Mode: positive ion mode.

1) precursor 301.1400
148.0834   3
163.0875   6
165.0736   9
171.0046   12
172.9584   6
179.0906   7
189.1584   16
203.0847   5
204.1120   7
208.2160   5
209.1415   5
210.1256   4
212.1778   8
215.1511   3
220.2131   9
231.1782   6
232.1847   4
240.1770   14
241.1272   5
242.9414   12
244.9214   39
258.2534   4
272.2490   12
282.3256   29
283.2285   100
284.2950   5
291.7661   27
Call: Best ion formula, uncertain: C16H22NaO4+. This scan alone may not settle the call. Eluted at 22.8 min.

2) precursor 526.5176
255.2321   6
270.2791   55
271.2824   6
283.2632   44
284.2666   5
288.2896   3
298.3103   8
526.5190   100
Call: Ion formula C33H68NO3+; adduct and structure open. This scan alone may not settle the call. Estimated probability 0.97. Eluted at 22.7 min.

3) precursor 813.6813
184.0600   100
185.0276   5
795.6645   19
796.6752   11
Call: Best ion formula, uncertain: C47H94N2O6P+. This scan alone may not settle the call. Eluted at 22.9 min.

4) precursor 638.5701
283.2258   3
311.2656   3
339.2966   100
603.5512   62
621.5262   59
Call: Ion formula C39H76NO5+; adduct and structure open. This scan alone may not settle the call. Some main peaks are unassigned, so the spectrum may be mixed. Eluted at 23.2 min.

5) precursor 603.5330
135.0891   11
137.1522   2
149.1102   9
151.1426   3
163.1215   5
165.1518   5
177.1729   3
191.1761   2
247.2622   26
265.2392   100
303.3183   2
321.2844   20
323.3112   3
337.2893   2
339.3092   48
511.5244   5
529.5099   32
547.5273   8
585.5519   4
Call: Best ion formula, uncertain: C39H71O4+. This scan alone may not settle the call. Some main peaks are unassigned, so the spectrum may be mixed. Eluted at 23.2 min.

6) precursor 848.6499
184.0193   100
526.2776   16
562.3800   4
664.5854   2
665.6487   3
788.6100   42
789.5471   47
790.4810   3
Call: Best ion formula, uncertain: C50H91NO7P+. This scan alone may not settle the call. Some main peaks are unassigned, so the spectrum may be mixed. Eluted at 22.5 min.

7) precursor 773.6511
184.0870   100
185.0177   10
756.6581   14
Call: Best ion formula, uncertain: C44H90N2O6P+. This scan alone may not settle the call. Eluted at 22.6 min.

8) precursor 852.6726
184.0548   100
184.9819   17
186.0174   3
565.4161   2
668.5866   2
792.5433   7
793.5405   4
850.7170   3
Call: Best ion formula, uncertain: C50H93NO7P+. What was isolated is the M+2 isotope of that ion. Eluted at 22.7 min.

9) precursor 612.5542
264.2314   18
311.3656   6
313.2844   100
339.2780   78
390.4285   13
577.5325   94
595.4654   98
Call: Ion formula C37H74NO5+; adduct and structure open. Eluted at 23.1 min.

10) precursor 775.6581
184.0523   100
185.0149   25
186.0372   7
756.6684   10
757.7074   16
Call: Tentatively the lipid SM 39:1;O2 (C44H89N2O6P, [M+H]+). What was isolated is the M+2 isotope of that ion. Estimated probability 0.66. Eluted at 22.5 min.

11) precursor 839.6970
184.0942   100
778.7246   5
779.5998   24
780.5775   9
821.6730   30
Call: Best ion formula, uncertain: C49H96N2O6P+. This scan alone may not settle the call. Eluted at 23.1 min.

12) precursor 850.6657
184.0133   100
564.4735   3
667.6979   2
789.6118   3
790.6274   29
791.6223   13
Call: Best ion formula, uncertain: C50H93NO7P+. This scan alone may not settle the call. Estimated probability 0.81. Eluted at 22.9 min.

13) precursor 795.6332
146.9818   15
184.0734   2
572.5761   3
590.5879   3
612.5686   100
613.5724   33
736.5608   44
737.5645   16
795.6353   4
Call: C44H89N2NaO6P+; most likely C44H89N2O6P as [M+Na]+. No structure assigned. Estimated probability 0.78. Eluted at 22.5 min.

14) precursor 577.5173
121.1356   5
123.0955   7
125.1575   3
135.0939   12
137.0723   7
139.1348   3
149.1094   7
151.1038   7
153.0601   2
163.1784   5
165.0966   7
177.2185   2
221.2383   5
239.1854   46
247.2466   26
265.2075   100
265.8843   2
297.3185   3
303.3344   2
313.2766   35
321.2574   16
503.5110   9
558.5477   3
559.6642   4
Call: Best ion formula, uncertain: C37H69O4+. This scan alone may not settle the call. Some main peaks are unassigned, so the spectrum may be mixed. Eluted at 23.1 min.

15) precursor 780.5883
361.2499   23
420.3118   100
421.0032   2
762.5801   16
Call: Best ion formula, uncertain: C45H83NO7P+. Class: Glycerophospholipids. This scan alone may not settle the call. Estimated probability 0.81. Eluted at 22.9 min.

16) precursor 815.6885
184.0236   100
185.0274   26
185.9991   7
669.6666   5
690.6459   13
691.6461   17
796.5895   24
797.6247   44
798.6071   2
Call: Best ion formula, uncertain: C47H94N2O6P+. What was isolated is the M+2 isotope of that ion. Eluted at 22.8 min.

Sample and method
Source: Homo sapiens
Preparation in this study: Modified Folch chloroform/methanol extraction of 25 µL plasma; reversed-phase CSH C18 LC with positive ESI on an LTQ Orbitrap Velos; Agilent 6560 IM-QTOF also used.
Material: plasma
Method: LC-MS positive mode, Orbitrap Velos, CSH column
Extract: modified Folch chloroform/methanol
Study: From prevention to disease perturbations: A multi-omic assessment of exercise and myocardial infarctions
